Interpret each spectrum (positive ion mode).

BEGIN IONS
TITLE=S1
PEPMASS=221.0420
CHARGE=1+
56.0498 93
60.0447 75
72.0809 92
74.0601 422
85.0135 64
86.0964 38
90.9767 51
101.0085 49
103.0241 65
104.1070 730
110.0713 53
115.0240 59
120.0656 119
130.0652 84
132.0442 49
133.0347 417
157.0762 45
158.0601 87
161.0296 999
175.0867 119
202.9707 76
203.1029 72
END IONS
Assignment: Ion formula probably C9H10NaO5+. This ion alone may not settle the call. Some main peaks are unassigned, so the spectrum may be mixed. Retention time: 0.3 min.

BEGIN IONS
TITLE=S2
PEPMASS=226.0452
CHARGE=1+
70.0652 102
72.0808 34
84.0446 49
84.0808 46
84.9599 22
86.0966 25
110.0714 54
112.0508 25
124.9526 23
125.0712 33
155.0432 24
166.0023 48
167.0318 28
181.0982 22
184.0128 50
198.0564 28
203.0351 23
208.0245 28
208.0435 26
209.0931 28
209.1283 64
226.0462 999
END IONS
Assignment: Low-mass fragments fit 112.0508 C4H6N3O+, 84.0446 C4H6NO+. Often a marker: 84.0446 (glutamate or glutamine fragment); isomers are possible. Retention time: 0.3 min.

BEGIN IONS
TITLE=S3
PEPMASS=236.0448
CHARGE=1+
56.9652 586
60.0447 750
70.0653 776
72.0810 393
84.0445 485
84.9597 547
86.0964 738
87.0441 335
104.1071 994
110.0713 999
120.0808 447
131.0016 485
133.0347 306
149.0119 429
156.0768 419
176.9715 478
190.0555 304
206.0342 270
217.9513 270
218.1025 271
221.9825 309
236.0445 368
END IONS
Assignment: Ion formula probably C10H12ClNNaO2+. Retention time: 0.4 min.

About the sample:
Species: Mus musculus
Mass spectrometer: Q Exactive
Study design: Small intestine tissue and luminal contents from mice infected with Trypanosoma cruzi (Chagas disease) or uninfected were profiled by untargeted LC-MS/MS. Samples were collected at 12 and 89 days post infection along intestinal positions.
Material: small intestine contents
Method: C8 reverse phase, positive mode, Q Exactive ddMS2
Time: 89 days post infection
Treatment: Trypanosoma cruzi infection
Data set: Mice GIMap Small-Intestine Positive
